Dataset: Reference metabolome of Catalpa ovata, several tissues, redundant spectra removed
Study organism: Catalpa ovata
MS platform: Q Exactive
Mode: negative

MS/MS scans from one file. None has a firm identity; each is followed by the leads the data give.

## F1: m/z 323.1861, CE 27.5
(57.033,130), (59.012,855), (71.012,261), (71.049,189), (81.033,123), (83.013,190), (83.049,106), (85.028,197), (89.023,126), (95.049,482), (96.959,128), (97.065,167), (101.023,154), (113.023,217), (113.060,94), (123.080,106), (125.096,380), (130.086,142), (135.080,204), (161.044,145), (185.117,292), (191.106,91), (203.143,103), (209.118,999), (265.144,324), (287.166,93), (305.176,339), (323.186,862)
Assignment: C18H27O5-; most likely C18H28O5 as [M-H]-. No structure assigned.

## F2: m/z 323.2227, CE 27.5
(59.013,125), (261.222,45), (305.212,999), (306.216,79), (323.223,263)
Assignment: Losses from the precursor: H2O to 305.212. Tentative formulas, best first: C19H31O4- (score 0.94, explains 44%). Top candidate: [M-H]- of C19H32O4. Under C19H31O4-: main product ions: 305.212 C19H29O3-, 261.222 C18H29O-. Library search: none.

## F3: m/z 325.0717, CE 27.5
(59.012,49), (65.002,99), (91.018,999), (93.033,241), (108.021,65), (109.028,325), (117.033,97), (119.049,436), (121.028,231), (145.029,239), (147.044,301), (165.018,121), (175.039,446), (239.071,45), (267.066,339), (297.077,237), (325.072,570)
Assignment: Best ion formula, uncertain: C18H13O6-.

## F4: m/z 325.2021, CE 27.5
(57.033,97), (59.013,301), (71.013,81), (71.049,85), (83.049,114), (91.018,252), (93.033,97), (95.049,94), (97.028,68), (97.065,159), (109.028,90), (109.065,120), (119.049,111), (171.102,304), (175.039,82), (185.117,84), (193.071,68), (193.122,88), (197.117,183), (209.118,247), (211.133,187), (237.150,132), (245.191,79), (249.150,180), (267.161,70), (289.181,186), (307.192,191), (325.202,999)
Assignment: C18H29O5-; most likely C18H30O5 as [M-H]-. No structure assigned.

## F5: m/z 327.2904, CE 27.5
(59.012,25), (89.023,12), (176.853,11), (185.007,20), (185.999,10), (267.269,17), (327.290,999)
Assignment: Best ion formula, uncertain: C20H39O3-.

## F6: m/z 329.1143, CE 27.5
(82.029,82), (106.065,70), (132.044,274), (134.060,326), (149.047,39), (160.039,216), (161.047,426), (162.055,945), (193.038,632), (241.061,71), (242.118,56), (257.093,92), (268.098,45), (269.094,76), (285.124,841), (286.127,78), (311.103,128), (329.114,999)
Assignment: Losses from the precursor: H2O to 311.103, CO2 to 285.124. No formula scored well. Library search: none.

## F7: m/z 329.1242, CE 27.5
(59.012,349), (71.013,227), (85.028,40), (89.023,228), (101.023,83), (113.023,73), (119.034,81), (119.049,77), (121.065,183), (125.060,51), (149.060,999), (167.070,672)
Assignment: Best ion formula, uncertain: C15H21O8-.

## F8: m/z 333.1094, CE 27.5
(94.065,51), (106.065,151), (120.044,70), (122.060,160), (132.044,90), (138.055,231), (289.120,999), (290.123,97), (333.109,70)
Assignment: Losses from the precursor: CO2 to 289.120. No formula scored well. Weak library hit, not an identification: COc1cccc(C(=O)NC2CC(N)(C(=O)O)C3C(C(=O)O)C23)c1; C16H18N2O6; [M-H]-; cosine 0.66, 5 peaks.

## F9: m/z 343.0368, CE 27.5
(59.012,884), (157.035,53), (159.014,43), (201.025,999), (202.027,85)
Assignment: Tentative formulas, best first: C13H13Cl2N4O3- (score 0.08, explains 78%). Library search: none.

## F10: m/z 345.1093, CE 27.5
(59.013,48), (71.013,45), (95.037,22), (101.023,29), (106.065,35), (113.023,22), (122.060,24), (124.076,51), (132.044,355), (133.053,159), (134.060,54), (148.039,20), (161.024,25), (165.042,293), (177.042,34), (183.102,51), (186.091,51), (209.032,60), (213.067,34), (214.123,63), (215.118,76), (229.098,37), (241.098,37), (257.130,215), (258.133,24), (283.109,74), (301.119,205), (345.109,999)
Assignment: Losses from the precursor: CO2 to 301.119. Low-mass fragments fit 165.042 C6H5N4O2-, 133.053 C6H5N4-, 95.037 C3H3N4-. No formula scored well. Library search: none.

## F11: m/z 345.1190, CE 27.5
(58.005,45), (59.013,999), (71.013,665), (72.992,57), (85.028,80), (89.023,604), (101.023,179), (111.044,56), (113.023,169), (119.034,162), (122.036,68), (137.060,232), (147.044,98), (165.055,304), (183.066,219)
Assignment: Losses from the precursor: C6H10O5 to 183.066, C6H12O6 to 165.055. Low-mass fragments fit 122.036 C5H4N3O-. No formula scored well. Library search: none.

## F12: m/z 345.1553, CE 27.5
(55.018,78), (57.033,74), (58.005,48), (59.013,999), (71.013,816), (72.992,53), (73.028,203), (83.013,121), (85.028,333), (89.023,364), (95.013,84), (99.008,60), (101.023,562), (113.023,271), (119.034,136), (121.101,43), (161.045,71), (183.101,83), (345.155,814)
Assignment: Best ion formula, uncertain: C16H25O8-. The call may need more than this one scan.

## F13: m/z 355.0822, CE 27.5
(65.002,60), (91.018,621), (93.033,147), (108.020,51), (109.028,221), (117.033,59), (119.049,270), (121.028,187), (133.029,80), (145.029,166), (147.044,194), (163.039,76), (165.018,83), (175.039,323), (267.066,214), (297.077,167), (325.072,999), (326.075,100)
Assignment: Losses from the precursor: CH2O to 325.072. Low-mass fragments fit 108.020 C4H2N3O-. No formula scored well. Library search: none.

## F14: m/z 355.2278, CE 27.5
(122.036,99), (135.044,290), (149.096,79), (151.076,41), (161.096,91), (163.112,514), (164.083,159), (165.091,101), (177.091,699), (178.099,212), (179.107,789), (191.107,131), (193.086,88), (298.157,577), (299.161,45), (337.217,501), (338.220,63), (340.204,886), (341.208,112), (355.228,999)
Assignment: Losses from the precursor: H2O to 337.217. Low-mass fragments fit 122.036 C5H4N3O-. No formula scored well. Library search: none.

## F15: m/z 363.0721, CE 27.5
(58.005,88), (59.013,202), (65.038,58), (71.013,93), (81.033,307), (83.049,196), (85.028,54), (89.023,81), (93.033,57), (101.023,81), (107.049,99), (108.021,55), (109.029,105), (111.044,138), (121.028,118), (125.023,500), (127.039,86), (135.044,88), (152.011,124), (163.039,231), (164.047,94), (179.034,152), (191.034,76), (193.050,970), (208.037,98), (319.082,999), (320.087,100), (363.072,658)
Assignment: Losses from the precursor: CO2 to 319.082. Low-mass fragments fit 108.021 C4H2N3O-. No formula scored well. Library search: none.

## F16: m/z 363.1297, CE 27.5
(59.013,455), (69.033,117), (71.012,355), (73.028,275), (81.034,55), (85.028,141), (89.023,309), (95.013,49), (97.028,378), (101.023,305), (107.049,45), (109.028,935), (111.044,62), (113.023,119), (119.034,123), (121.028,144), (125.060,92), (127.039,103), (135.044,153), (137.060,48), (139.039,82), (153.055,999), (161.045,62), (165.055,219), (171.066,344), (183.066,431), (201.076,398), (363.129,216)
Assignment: C15H23O10-; most likely C15H24O10 as [M-H]-. No structure assigned.

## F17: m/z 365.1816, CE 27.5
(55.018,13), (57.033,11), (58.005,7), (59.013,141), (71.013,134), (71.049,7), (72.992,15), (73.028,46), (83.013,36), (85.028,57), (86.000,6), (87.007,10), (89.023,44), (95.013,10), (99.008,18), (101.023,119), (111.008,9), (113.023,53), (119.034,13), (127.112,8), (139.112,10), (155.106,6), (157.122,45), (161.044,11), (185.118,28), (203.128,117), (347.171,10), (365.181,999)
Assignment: Losses from the precursor: C6H10O5 to 203.128, C6H12O6 to 185.118. No formula scored well. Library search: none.

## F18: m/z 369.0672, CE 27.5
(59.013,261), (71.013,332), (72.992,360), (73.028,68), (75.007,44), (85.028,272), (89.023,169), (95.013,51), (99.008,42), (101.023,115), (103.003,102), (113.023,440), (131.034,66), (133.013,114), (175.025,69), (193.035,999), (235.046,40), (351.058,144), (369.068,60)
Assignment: Losses from the precursor: H2O to 351.058, C6H8O6 to 193.035. No formula scored well. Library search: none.

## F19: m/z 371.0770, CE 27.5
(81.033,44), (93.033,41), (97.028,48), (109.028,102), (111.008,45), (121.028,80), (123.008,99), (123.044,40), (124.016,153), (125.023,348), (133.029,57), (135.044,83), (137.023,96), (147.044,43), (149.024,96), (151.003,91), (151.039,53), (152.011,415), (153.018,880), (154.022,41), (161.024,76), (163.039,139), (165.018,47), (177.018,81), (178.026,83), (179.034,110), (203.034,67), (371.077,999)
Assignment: No formula scored well. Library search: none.
